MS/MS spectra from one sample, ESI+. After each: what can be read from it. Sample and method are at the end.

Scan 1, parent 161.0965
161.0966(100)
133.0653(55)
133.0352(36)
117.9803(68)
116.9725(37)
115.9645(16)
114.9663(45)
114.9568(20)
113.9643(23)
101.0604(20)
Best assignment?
Best ion formula, uncertain: C11H13O+. Much of the strong signal is not assigned to this ion. RT 1.8 min.

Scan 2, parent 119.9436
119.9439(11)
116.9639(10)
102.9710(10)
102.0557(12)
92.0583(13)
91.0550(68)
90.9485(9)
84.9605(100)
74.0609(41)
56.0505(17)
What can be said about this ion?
Not annotated. RT 1.8 min.

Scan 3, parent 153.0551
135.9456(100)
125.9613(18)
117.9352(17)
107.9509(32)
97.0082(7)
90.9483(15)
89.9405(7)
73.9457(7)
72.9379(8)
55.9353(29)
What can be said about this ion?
Ion formula C8H9O3+; adduct and structure open. This ion alone may not settle the call. Much of the strong signal is not assigned to this ion. RT 1.8 min.

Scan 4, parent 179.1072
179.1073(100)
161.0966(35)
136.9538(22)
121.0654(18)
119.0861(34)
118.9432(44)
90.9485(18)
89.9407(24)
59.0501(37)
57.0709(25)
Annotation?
Likely formula C11H14O2 ([M+H]+, ion C11H15O2+). RT 1.8 min.

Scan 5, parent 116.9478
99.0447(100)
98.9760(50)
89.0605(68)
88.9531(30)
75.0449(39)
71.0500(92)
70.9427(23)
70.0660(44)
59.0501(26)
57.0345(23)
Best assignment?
Precursor loses CO to 88.9531, CH2O2 to 70.9427. RT 1.8 min.

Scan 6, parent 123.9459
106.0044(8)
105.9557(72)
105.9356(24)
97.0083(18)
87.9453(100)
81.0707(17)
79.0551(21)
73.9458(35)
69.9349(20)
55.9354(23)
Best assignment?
Reads as nickel adduct ion (NiC4H2O+). RT 1.8 min.

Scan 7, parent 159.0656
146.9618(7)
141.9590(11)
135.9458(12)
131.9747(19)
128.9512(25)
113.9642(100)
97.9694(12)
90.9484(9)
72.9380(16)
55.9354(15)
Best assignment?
Likely formula C7H10O4 ([M+H]+, ion C7H11O4+). Much of the strong signal is not assigned to this ion. RT 1.8 min.

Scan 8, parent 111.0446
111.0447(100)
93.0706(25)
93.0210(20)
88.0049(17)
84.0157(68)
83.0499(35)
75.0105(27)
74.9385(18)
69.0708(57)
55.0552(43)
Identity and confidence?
Best ion formula, uncertain: C6H7O2+. This scan alone may not settle the call. RT 1.8 min.

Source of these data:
Source: Mus musculus
Mass spectrometer: Q-Exactive
Study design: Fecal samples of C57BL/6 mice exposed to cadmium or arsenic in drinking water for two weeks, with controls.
Material: feces
Time: 2 weeks exposure
Strain: C57BL/6
Method: nanoLC Q-Exactive positive DDA
Medium: drinking water
Study: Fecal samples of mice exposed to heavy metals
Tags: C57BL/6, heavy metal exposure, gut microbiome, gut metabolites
